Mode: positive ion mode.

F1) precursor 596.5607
- 57.0708: 374 [C4H9+]
- 67.0549: 237 [C5H7+]
- 69.0707: 388 [C5H9+]
- 71.0862: 392 [C5H11+]
- 81.0704: 383 [C6H9+]
- 83.0861: 341 [C6H11+]
- 92.0228: 405
- 95.0861: 357 [C7H11+]
- 195.0362: 301
- 242.2481: 449 [C15H32NO+]
- 280.2631: 612
- 298.2740: 671
- 298.3103: 1000
- 316.2848: 351 [C18H38NO3+]
Call: The ion is C37H74NO4+. Estimated probability 0.99. Eluted at 998 s.

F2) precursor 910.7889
- 67.0549: 332 [C5H7+]
- 69.0704: 225 [C5H9+]
- 74.0607: 194
- 81.0705: 377 [C6H9+]
- 83.0859: 202 [C6H11+]
- 93.0702: 146 [C7H9+]
- 95.0859: 363 [C7H11+]
- 109.1018: 187 [C8H13+]
- 280.2634: 133
- 580.4702: 153 [C35H64O6+•]
- 610.4986: 306 [C40H66O4+•]
- 611.4980: 666
- 612.4954: 1000
- 613.4957: 150
Call: Tentative composition C58H104NO6+. Estimated probability 0.53. Eluted at 1071 s.

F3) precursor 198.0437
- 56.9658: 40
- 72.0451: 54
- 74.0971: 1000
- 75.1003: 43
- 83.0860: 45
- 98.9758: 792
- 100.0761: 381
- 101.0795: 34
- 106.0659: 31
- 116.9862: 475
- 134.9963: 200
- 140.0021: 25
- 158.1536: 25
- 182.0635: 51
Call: Low-mass fragments fit 100.0761 C5H10NO+, 74.0971 C4H12N+, 72.0451 C3H6NO+. Eluted at 1402 s.

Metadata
Organism or sample type: Homo sapiens
Mass spectrometer: Q-Exactive MS
Study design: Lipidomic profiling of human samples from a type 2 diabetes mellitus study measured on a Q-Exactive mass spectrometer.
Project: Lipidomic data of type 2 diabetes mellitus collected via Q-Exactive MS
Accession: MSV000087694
